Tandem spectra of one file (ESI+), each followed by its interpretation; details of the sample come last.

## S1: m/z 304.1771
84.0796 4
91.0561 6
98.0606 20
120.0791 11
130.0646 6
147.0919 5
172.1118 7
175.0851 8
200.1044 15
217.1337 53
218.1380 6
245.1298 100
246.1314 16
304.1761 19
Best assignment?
[M+H]+ of C15H21N5O2; probably N=C(N)NCCCC1NC(=O)C(Cc2ccccc2)NC1=O or a near isomer. Class: Carboxylic acids and derivatives. (p = 0.74). RT = 52 s.
Candidates for C15H21N5O2 [M+H]+, with the chance of each: N=C(N)NCCCC1NC(=O)C(Cc2ccccc2)NC1=O, p=0.74; something else, p=0.26
Fragment ions: 98.0606 C5H8NO+; 130.0646 C9H8N+; 147.0919 C9H11N2+; 172.1118 C12H14N+; 217.1337 C13H17N2O+; 245.1298 C14H17N2O2+; 304.1761 C15H22N5O2+ precursor

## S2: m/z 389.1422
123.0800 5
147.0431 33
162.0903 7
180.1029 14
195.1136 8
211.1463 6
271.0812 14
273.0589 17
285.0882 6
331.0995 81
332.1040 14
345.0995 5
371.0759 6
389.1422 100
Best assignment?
Ion C15H26NaO10+, likely [M+Na]+ of C15H26O10; structure open. This scan alone may not settle the call. (p = 0.76). RT = 193 s.
Fragment ions: 123.0800 C8H11O+; 271.0812 C12H15O7+; 273.0589 C9H14NaO8+; 331.0995 C12H20NaO9+; 389.1422 C15H26NaO10+ precursor

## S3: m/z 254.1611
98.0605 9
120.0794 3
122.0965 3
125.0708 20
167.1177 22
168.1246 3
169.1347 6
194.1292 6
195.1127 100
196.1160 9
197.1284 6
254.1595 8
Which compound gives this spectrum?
Tentatively Verpacamide A, NC(N)=NCCCC1NC(=O)C2CCCN2C1=O or a related isomer (C11H19N5O2, [M+H]+). Class: Carboxylic acids and derivatives. (p = 0.68). RT = 27 s.
Candidates for C11H19N5O2 [M+H]+, with the chance of each: Verpacamide A, NC(N)=NCCCC1NC(=O)C2CCCN2C1=O, p=0.68; something else, p=0.32
Fragment ions: 98.0605 C5H8NO+; 125.0708 C6H9N2O+; 167.1177 C9H15N2O+; 169.1347 C9H17N2O+; 194.1292 C10H16N3O+; 195.1127 C10H15N2O2+; 197.1284 C10H17N2O2+; 254.1595 C11H20N5O2+ precursor

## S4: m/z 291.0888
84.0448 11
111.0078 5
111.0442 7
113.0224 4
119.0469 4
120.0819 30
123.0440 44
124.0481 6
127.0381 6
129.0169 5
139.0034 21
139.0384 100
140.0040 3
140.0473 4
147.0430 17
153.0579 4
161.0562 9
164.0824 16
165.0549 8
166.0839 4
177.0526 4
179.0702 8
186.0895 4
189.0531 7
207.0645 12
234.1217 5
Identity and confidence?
Fragments with one fitting formula: 123.0440 C7H7O2+, 111.0442 C6H7O2+, 84.0448 C4H6NO+. No confident formula. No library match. RT = 100 s

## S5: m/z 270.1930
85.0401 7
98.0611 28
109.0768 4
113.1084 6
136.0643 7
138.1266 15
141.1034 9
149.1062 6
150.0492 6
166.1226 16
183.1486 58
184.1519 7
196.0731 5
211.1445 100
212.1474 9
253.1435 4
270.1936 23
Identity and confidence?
Tentatively cyclo(L-Leu-Arg), CC(C)CC1NC(=O)C(CCCNC(=N)N)NC1=O or a related isomer (C12H23N5O2, [M+H]+). Class: Carboxylic acids and derivatives. This scan alone may not settle the call. (p = 0.55). RT = 42 s.
Candidates for C12H23N5O2 [M+H]+, with the chance of each: cyclo(L-Leu-Arg), CC(C)CC1NC(=O)C(CCCNC(=N)N)NC1=O, p=0.55; CCC(C)C1NC(=O)C(CCCNC(=N)N)NC1=O (in silico), p=0.04; something else, p=0.41
Fragment ions: 85.0401 C3H5N2O+; 98.0611 C5H8NO+; 109.0768 C6H9N2+; 113.1084 C6H13N2+; 141.1034 C7H13N2O+; 166.1226 C10H16NO+; 183.1486 C10H19N2O+; 211.1445 C11H19N2O2+; 270.1936 C12H24N5O2+ precursor

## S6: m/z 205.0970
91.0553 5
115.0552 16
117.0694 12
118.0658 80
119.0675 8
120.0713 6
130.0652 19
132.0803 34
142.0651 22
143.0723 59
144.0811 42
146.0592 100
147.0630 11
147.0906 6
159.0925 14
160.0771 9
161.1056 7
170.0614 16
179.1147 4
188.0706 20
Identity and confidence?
Composition C11H13N2O2+; not identified further. This scan alone may not settle the call. (p = 0.90). RT = 53 s.
Candidates for C11H12N2O2 [M+H]+, with the chance of each: Tryptophan, NC(Cc1c[nH]c2ccccc12)C(=O)O, p=0.19; something else, p=0.81
Fragment ions: 91.0553 C7H7+; 115.0552 C9H7+; 117.0694 C9H9+; 118.0658 C8H8N+; 130.0652 C9H8N+; 132.0803 C9H10N+; 142.0651 C10H8N+; 143.0723 C10H9N+•; 144.0811 C10H10N+; 159.0925 C10H11N2+; 188.0706 C11H10NO2+

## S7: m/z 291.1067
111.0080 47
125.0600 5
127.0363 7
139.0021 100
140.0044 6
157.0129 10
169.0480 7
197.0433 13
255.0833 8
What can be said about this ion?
Tentative composition C12H19O8+. This scan alone may not settle the call. (p = 0.54). RT = 59 s.
Fragment ions: 111.0080 C5H3O3+; 125.0600 C7H9O2+; 157.0129 C6H5O5+

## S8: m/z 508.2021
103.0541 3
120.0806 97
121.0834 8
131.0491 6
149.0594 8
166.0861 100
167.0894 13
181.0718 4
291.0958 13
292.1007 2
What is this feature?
Tentative composition C21H34NO13+. Another ion of the same compound would help confirm this. (p = 0.60). RT = 31 s.
Fragment ions: 120.0806 C8H10N+; 131.0491 C9H7O+; 149.0594 C9H9O2+; 166.0861 C9H12NO2+; 181.0718 C6H13O6+; 291.0958 C11H17NO8+•

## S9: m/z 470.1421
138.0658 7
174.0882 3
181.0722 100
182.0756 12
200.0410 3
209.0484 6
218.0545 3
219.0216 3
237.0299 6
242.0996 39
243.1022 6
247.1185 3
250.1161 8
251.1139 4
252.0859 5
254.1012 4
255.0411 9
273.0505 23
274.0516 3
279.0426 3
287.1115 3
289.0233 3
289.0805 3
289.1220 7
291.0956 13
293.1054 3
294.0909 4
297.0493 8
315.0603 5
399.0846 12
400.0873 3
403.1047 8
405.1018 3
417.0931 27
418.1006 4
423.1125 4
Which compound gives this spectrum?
Fragments with one fitting formula: 138.0658 C6H8N3O+. Tentative formulas, best first: C20H28N3O6S2+ (96% of fragment height). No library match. RT = 38 s

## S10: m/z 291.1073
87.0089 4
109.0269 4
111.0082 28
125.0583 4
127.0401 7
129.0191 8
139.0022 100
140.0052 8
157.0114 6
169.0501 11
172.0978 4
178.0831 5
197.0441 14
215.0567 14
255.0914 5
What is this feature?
Composition C12H19O8+; not identified further. Class: Organooxygen compounds. This scan alone may not settle the call. (p = 0.95). RT = 66 s.
Candidates for C12H20O9 [M+H-H2O]+, with the chance of each: CC(C)OC1OC(COC(=O)CC(=O)O)C(O)C(O)C1O (in silico), p=0.16; something else, p=0.84
Fragment ions: 111.0082 C5H3O3+; 129.0191 C5H5O4+; 169.0501 C8H9O4+; 197.0441 C9H9O5+

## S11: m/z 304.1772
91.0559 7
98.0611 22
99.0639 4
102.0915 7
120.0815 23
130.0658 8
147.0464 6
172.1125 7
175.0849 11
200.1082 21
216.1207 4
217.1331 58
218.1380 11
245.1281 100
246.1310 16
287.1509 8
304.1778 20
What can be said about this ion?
[M+H]+ of C15H21N5O2; probably N=C(N)NCCCC1NC(=O)C(Cc2ccccc2)NC1=O or a near isomer. Class: Carboxylic acids and derivatives. (p = 0.74). RT = 53 s.
Candidates for C15H21N5O2 [M+H]+, with the chance of each: N=C(N)NCCCC1NC(=O)C(Cc2ccccc2)NC1=O, p=0.74; something else, p=0.26
Fragment ions: 98.0611 C5H8NO+; 102.0915 C5H12NO+; 120.0815 C8H10N+; 130.0658 C9H8N+; 172.1125 C12H14N+; 175.0849 C8H9N5+•; 200.1082 C13H14NO+; 217.1331 C13H17N2O+; 245.1281 C14H17N2O2+; 287.1509 C15H19N4O2+; 304.1778 C15H22N5O2+ precursor

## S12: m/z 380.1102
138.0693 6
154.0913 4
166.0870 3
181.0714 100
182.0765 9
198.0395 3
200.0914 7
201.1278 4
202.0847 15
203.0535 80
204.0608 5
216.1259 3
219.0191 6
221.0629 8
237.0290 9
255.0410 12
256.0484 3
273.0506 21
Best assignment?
Tentative composition C16H23KNO7+. Another ion of the same compound would help confirm this. (p = 0.53). RT = 37 s.
Fragment ions: 181.0714 C6H13O6+; 200.0914 C9H14NO4+; 201.1278 C14H17O+; 202.0847 C7H17KNO3+

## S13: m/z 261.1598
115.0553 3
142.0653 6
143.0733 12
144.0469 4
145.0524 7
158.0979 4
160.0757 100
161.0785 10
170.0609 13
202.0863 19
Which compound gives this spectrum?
[M]+ of C15H21N2O2; best candidate, uncertain: COC(=O)C(Cc1c[nH]c2ccccc12)[N+](C)(C)C. (p = 0.55). RT = 196 s.
Candidates for C15H21N2O2 [M]+, with the chance of each: COC(=O)C(Cc1c[nH]c2ccccc12)[N+](C)(C)C, p=0.55; something else, p=0.45
Fragment ions: 142.0653 C10H8N+; 143.0733 C10H9N+•; 160.0757 C10H10NO+; 202.0863 C12H12NO2+

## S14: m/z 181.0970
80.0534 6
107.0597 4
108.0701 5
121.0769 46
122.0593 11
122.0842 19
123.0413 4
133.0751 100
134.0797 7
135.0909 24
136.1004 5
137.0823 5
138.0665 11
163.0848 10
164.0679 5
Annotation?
Tentative composition C9H13N2O2+. Another ion of the same compound would help confirm this. RT = 70 s

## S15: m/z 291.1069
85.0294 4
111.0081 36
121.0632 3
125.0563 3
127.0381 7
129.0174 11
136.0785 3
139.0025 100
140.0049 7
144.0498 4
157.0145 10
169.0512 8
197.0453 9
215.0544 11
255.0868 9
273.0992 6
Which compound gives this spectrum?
Tentative composition C12H19O8+. This scan alone may not settle the call. (p = 0.82). RT = 68 s.
Candidates for C12H20O9 [M+H-H2O]+, with the chance of each: CC(C)OC1OC(COC(=O)CC(=O)O)C(O)C(O)C1O (in silico), p=0.13; something else, p=0.87
Fragment ions: 111.0081 C5H3O3+; 197.0453 C9H9O5+; 215.0544 C9H11O6+; 255.0868 C12H15O6+

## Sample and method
Source given for the study: food metagenome
Acquired on: maXis
Method: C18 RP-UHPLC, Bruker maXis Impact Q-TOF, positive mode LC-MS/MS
Extract: ethanol
Material: food and beverage
Dataset: Global Foodomics dataset 3500
Tags: food
Repository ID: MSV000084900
